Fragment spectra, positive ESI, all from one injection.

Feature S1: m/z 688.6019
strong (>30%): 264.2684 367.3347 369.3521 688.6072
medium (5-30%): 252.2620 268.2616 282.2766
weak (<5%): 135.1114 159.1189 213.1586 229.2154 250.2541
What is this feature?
Tentative composition C47H78NO2+. Confidence 0.81. It comes off at 10.4 min.
Assigned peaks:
  264.2684 C18H34N+
  367.3347 C27H43+
  369.3521 C27H45+
  688.6072 precursor

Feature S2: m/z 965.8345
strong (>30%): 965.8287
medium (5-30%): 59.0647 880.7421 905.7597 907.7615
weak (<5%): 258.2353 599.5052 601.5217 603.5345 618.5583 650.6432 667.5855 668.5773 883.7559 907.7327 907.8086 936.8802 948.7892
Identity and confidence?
Tentative composition C61H109N2O6+. Another ion of the same compound would help confirm this. Confidence 0.87. It comes off at 10.4 min.
Assigned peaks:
  601.5217 C39H69O4+
  650.6432 C42H84NO3+
  880.7421 C56H98NO6+ (C5H11N lost)
  905.7597 C59H101O6+ (C2H8N2 lost)
  907.7615 C58H101NO6+•
  907.8086 C60H107O5+ (CH2N2O lost)
  965.8287 precursor

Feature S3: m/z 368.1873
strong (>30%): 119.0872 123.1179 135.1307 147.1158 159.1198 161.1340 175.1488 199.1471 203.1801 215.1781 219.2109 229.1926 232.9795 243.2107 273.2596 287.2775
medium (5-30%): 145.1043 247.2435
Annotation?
Tentative composition C22H26NO4+. This scan alone may not settle the call. It comes off at 10.5 min.

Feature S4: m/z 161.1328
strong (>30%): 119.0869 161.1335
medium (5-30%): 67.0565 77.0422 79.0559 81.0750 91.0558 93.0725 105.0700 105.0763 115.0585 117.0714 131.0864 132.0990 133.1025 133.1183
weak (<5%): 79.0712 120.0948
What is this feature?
The ion is C12H17+. This scan alone may not settle the call. It comes off at 10.6 min.

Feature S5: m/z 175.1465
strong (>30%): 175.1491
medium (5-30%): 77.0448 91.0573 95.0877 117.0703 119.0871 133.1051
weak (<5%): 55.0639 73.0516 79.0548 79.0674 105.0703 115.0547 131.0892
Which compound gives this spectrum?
No annotation. It comes off at 10.6 min.

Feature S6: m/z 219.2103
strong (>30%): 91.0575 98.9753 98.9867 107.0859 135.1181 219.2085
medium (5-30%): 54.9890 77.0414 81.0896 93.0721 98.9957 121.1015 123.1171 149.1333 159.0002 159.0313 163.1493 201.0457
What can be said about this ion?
Tentative composition C16H27+. This scan alone may not settle the call. It comes off at 10.6 min.

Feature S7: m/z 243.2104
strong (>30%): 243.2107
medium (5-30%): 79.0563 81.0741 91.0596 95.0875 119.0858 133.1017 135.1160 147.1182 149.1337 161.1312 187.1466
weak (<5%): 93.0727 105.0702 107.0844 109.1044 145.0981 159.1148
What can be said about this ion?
The ion is C18H27+. This scan alone may not settle the call. It comes off at 10.6 min.

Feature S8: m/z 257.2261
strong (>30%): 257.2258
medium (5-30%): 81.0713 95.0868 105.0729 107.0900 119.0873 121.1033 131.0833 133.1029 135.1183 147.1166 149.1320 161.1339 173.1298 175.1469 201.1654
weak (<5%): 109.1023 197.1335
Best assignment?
The ion is C19H29+. This scan alone may not settle the call. It comes off at 10.6 min.

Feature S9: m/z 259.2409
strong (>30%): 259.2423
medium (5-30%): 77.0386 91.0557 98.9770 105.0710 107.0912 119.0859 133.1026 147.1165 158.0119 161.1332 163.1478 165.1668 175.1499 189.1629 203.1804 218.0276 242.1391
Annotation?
Tentative composition C19H31+. Confidence 0.76. It comes off at 10.6 min.
Assigned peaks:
  77.0386 C6H5+ (C13H26 lost)
  105.0710 C8H9+ (C11H22 lost)
  119.0859 C9H11+ (C10H20 lost)
  133.1026 C10H13+ (C9H18 lost)
  147.1165 C11H15+ (C8H16 lost)
  161.1332 C12H17+ (C7H14 lost)
  163.1478 C12H19+ (C7H12 lost)
  189.1629 C14H21+ (C5H10 lost)
  203.1804 C15H23+ (C4H8 lost)
  259.2423 precursor

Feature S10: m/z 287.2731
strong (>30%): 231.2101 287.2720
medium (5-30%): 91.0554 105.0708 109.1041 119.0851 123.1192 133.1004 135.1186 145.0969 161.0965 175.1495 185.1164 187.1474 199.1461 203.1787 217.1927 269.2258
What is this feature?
Tentative composition C21H35+. Confidence 0.79. It comes off at 10.6 min.
Assigned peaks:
  91.0554 C7H7+ (C14H28 lost)
  105.0708 C8H9+ (C13H26 lost)
  119.0851 C9H11+ (C12H24 lost)
  133.1004 C10H13+ (C11H22 lost)
  175.1495 C13H19+ (C8H16 lost)
  187.1474 C14H19+ (C7H16 lost)
  203.1787 C15H23+ (C6H12 lost)
  231.2101 C17H27+ (C4H8 lost)
  287.2720 precursor

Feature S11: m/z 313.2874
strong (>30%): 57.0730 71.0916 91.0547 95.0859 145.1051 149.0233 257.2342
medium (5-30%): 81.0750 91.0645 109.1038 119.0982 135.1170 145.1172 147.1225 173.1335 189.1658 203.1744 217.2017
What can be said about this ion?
By mass alone: 135.1170 C10H15+, 95.0859 C7H11+, 91.0547 C7H7+. Commonly read as 91.0547 (benzyl or tropylium), though other structures fit. It comes off at 10.6 min.

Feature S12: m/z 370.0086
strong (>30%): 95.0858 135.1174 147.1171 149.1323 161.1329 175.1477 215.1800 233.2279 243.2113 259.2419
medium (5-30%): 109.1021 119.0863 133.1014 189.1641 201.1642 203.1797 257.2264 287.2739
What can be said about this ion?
By mass alone: 161.1329 C12H17+, 149.1323 C11H17+, 147.1171 C11H15+, 135.1174 C10H15+, 133.1014 C10H13+, 119.0863 C9H11+, 109.1021 C8H13+, 95.0858 C7H11+. It comes off at 10.7 min.

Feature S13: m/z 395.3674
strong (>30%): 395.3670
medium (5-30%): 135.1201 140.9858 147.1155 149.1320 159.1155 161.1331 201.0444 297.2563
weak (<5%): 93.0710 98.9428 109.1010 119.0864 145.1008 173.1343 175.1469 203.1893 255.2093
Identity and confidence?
By mass alone: 161.1331 C12H17+, 119.0864 C9H11+, 109.1010 C8H13+, 93.0710 C7H9+. It comes off at 10.7 min.

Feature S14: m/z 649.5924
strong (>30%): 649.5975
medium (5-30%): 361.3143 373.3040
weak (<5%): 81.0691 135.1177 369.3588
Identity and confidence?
The ion is C45H77O2+. This scan alone may not settle the call. It comes off at 10.8 min.

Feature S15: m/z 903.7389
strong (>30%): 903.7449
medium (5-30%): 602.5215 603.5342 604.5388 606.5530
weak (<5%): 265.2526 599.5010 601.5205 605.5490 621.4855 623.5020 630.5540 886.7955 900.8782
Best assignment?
Tentative composition C57H100NaO6+. It comes off at 10.8 min.

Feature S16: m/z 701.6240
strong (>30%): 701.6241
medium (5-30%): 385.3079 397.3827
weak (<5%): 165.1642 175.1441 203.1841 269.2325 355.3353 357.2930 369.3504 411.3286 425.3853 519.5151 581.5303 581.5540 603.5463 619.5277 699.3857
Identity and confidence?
[M+H]+ of C49H80O2; probably SE 29:1/20:4, CCCCCC=CCC=CCC=CCC=CCCCC(=O)OC1CCC2(C)C(=CCC3C2CCC2(C)C(C(C)CCC(CC)C(C)C)CCC32)C1 or a near isomer. Confidence 0.73. It comes off at 10.8 min.
Chance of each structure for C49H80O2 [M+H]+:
  0.29 SE 29:1/20:4, CCCCCC=CCC=CCC=CCC=CCCCC(=O)OC1CCC2(C)C(=CCC3C2CCC2(C)C(C(C)CCC(CC)C(C)C)CCC32)C1
  0.08 CCC(CCCCC(=O)OC1CCC2(C)C(=CCC3C2CCC2(C)C(C(C)CCCC(C)C)CCC32)C1)CCCC(CC)CCc1ccccc1
  0.63 none of these
Assigned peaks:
  165.1642 C12H21+
  355.3353 C26H43+
  369.3504 C27H45+
  397.3827 C29H49+
  411.3286 C28H43O2+
  519.5151 C35H67O2+ (C14H14 lost)
  581.5303 C40H69O2+ (C9H12 lost)
  701.6241 precursor

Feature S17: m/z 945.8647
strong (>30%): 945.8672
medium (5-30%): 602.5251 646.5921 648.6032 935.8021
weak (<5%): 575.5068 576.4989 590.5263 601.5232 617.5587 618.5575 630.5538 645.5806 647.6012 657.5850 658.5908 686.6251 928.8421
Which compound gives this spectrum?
Tentative composition C60H114NO6+. The selected precursor is its M+1 isotope peak. Confidence 0.73. It comes off at 10.9 min.

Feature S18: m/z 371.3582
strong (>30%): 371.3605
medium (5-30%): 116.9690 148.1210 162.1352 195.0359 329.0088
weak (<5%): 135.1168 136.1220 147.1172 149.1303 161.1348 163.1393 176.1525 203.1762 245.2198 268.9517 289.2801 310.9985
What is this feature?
By mass alone: 147.1172 C11H15+, 135.1168 C10H15+. It comes off at 10.9 min.

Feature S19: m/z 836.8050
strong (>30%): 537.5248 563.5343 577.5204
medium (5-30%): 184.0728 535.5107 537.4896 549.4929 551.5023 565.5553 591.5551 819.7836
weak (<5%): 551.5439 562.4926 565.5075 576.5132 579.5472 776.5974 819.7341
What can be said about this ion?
The ion is C53H106NO5+. It comes off at 10.9 min.

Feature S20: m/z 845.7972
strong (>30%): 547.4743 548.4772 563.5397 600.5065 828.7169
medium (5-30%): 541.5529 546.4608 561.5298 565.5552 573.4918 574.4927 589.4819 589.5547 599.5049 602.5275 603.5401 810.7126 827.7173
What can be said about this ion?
Tentative composition C55H105O5+. It comes off at 10.9 min.

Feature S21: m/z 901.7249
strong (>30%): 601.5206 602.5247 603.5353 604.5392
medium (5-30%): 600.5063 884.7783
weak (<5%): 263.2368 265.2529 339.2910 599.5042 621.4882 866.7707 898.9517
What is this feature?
Tentative composition C57H98NaO6+. It comes off at 11.0 min.

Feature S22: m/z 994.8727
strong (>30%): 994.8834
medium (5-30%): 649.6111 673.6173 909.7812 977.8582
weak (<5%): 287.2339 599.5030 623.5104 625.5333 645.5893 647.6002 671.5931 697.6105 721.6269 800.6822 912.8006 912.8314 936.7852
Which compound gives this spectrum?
Tentative composition C62H117NNaO6+. Another ion of the same compound would help confirm this. Confidence 0.69. It comes off at 11.0 min.
Assigned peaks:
  287.2339 C18H32NaO+
  671.5931 C42H80NaO4+
  673.6173 C44H81O4+
  909.7812 C56H104NNaO6+•
  977.8582 C62H114NaO6+ (NH3 lost)
  994.8834 precursor

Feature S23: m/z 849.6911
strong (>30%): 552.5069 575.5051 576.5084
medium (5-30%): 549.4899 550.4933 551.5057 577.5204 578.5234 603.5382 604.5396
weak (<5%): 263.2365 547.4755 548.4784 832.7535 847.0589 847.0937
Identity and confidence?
Tentative composition C53H94NaO6+. It comes off at 11.1 min.

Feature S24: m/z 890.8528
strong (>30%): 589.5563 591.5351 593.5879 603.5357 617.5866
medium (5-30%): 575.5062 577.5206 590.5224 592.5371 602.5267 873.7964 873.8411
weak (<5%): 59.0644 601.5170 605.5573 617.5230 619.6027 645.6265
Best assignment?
Tentative composition C57H112NO5+. It comes off at 11.2 min.
Assigned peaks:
  577.5206 C37H69O4+
  589.5563 C39H73O3+
  591.5351 C38H71O4+
  593.5879 C39H77O3+
  617.5866 C41H77O3+

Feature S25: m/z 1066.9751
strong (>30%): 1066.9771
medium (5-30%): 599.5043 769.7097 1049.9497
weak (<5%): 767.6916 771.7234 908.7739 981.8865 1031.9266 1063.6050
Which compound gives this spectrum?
Tentative composition C69H128NO6+. It comes off at 11.7 min.
Assigned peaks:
  599.5043 C39H67O4+
  767.6916 C51H91O4+
  769.7097 C51H93O4+
  771.7234 C51H95O4+
  1049.9497 C69H125O6+ (NH3 lost)
  1066.9771 precursor

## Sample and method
Organism listed for the study: Homo sapiens/Rattus norvegicus
Method: QTOF positive mode
Project: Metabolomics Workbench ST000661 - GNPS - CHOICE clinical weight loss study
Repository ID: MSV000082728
